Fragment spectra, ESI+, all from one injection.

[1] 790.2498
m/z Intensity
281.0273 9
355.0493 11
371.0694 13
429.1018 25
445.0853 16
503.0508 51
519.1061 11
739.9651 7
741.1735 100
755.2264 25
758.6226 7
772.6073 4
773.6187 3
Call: Likely siloxane background ion. A better scan would help confirm this. Retention 17.1 min.

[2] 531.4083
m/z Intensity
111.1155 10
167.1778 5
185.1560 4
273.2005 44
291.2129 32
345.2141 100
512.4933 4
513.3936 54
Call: Best ion formula, uncertain: C30H59O5S+. A better scan would help confirm this. Some main peaks are unassigned, so the spectrum may be mixed. Retention 16.4 min.

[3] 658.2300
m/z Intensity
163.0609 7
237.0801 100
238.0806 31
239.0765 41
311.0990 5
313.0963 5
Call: Fragments with one fitting formula: 163.0609 C6H11O5+. Ranked ion formulas (unconfirmed): C34H38ClN3NaO7+ (score 0.10, explains 97%). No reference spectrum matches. Retention 16.5 min.

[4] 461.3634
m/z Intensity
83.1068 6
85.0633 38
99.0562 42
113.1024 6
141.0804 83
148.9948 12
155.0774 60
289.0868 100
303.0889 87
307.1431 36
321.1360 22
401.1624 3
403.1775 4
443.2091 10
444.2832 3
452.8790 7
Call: Composition C29H49O4+; not identified further. A better scan would help confirm this. Some main peaks are unassigned, so the spectrum may be mixed. Retention 17.5 min.

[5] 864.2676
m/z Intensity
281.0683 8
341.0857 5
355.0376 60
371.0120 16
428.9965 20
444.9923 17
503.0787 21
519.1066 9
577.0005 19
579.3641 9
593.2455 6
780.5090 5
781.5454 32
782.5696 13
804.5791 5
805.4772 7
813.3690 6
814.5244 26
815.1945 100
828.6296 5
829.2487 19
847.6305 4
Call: Likely siloxane background ion. A better scan would help confirm this. Retention 18.8 min.

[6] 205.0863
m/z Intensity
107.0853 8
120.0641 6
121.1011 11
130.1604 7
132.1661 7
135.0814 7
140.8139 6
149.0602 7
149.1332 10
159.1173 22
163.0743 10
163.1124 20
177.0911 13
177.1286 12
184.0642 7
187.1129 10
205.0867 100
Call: Best ion formula, uncertain: C12H13O3+. A better scan would help confirm this. Retention 17.3 min.

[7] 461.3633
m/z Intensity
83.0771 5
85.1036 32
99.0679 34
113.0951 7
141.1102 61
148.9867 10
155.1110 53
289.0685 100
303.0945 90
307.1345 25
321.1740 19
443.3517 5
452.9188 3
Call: Composition C29H49O4+; not identified further. A better scan would help confirm this. Some main peaks are unassigned, so the spectrum may be mixed. Retention 16.9 min.

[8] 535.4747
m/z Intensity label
93.0699 5 C7H9+
95.0856 29 C7H11+
97.0648 1 C6H9O+
97.1012 16 C7H13+
99.0806 1
107.0857 6 C8H11+
109.1014 31 C8H13+
111.0808 2 C7H11O+
111.1171 9 C8H15+
121.1015 22 C9H13+
123.1172 15 C9H15+
125.1330 1 C9H17+
135.1173 18 C10H15+
137.1330 4 C10H17+
149.1329 6 C11H17+
151.1485 2 C11H19+
153.1285 2 C10H17O+
191.1800 11 C14H23+
209.1907 21 C14H25O+
235.2427 2 C17H31+
253.2533 9 C17H33O+
535.4738 100 C34H63O4+ (precursor)
Call: Best ion formula, uncertain: C34H63O4+. Retention 17.8 min.

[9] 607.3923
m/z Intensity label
383.1420 12 C22H24O4P+
439.2046 73 C26H32O4P+
495.2674 100 C30H40O4P+
551.3298 23 C34H48O4P+ (loss of C4H8)
Call: Likely formula C38H55O4P ([M+H]+, ion C38H56O4P+). Likely class: Organic phosphoric acids and derivatives. Retention 18.2 min.
Ranked candidates for C38H55O4P [M+H]+: CC(C)(C)c1ccc(OP(=O)(Oc2ccc(C(C)(C)C)cc2C(C)(C)C)Oc2ccc(C(C)(C)C)cc2C(C)(C)C)cc1 (in silico) 0.16 | (2-tert-butylphenyl) bis(2,4-ditert-butylphenyl) phosphate, CC(C)(C)c1ccc(OP(=O)(Oc2ccccc2C(C)(C)C)Oc2ccc(C(C)(C)C)cc2C(C)(C)C)c(C(C)(C)C)c1 0.04 | something else 0.80

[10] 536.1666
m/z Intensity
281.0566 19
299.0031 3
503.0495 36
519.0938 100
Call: Likely siloxane background ion. A better scan would help confirm this. Retention 18.6 min.

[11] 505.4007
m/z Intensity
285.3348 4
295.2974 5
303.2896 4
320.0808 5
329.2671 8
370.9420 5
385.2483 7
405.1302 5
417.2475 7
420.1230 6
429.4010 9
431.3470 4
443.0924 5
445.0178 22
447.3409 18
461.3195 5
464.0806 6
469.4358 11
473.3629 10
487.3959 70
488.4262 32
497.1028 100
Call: Best ion formula, uncertain: C30H53N2O4+. A better scan would help confirm this. Retention 16.8 min.

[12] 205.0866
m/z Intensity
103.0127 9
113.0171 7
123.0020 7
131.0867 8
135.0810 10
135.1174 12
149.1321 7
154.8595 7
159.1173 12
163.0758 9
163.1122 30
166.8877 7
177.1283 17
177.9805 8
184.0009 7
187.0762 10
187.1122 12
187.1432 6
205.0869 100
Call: Best ion formula, uncertain: C12H13O3+. A better scan would help confirm this. Retention 17.8 min.

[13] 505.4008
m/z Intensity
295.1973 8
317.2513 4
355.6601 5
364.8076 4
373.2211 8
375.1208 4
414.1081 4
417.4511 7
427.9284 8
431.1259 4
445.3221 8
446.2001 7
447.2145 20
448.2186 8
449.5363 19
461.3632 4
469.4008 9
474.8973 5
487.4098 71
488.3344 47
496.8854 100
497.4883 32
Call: Best ion formula, uncertain: C30H53N2O4+. A better scan would help confirm this. Retention 18.3 min.

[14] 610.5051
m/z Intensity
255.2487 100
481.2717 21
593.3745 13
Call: Best ion formula, uncertain: C36H68NO6+. A better scan would help confirm this. Some main peaks are unassigned, so the spectrum may be mixed. Retention 17.0 min.

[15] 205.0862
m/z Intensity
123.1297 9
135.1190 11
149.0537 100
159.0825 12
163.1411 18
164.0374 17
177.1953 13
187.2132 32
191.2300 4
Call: Best ion formula, uncertain: C12H13O3+. A better scan would help confirm this. Some main peaks are unassigned, so the spectrum may be mixed. Retention 18.4 min.

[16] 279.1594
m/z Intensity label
149.0237 100 C8H5O3+
279.1579 8 C16H23O4+ (precursor)
Call: Likely formula C16H22O4 ([M+H]+, ion C16H23O4+). Likely class: Benzene and substituted derivatives. Retention 18.1 min.
Ranked candidates for C16H22O4 [M+H]+: Dibutyl phthalate, CCCCOC(=O)c1ccccc1C(=O)OCCCC 0.30 | Diisobutyl phthalate, CC(C)COC(=O)c1ccccc1C(=O)OCC(C)C 0.08 | Octyl hydrogen phthalate, CCCCCCCCOC(=O)c1ccccc1C(=O)O 0.07 | something else 0.55

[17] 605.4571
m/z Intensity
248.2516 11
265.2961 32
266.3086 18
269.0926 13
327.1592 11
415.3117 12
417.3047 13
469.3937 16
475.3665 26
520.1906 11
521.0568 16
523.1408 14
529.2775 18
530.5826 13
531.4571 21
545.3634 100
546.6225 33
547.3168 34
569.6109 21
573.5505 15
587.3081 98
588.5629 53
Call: Best ion formula, uncertain: C40H61O4+. A better scan would help confirm this. Retention 16.7 min.

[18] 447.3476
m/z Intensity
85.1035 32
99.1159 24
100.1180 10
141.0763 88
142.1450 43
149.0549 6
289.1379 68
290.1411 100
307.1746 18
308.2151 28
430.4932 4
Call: Likely formula C28H46O4 ([M+H]+, ion C28H47O4+). Some main peaks are unassigned, so the spectrum may be mixed. Retention 18.1 min.

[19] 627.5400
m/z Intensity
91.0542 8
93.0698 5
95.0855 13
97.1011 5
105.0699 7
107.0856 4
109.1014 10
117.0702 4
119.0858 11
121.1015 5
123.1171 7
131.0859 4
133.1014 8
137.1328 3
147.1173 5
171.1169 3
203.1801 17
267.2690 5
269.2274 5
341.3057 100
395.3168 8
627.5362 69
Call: Fragments with one fitting formula: 147.1173 C11H15+, 133.1014 C10H13+, 123.1171 C9H15+, 119.0858 C9H11+, 109.1014 C8H13+, 105.0699 C8H9+, 95.0855 C7H11+, 91.0542 C7H7+. No confident formula. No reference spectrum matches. Retention 17.4 min.

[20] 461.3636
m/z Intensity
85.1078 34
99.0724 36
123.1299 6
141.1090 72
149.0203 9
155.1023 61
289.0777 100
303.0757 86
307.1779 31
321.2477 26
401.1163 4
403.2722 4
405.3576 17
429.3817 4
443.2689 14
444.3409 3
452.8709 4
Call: Composition C29H49O4+; not identified further. A better scan would help confirm this. Some main peaks are unassigned, so the spectrum may be mixed. Retention 18.3 min.

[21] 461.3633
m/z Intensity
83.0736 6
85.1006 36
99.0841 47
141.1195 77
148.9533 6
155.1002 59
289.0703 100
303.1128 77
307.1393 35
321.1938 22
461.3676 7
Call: Composition C29H49O4+; not identified further. A better scan would help confirm this. Some main peaks are unassigned, so the spectrum may be mixed. Retention 16.3 min.

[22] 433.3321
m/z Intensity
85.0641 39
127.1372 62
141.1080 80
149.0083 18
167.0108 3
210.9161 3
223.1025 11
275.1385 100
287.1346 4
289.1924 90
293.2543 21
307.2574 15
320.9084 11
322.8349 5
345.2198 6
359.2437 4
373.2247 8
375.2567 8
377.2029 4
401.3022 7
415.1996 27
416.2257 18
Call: Best ion formula, uncertain: C27H45O4+. A better scan would help confirm this. Some main peaks are unassigned, so the spectrum may be mixed. Retention 17.2 min.

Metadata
Organism: Homo sapiens
Mass spectrometer: LTQ Velos ETD
Study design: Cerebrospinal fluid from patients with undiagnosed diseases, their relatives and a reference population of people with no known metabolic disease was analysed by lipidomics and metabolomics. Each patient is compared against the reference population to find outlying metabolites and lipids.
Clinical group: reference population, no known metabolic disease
Material: cerebrospinal fluid
Method: LC-MS/MS lipidomics, positive mode
Title: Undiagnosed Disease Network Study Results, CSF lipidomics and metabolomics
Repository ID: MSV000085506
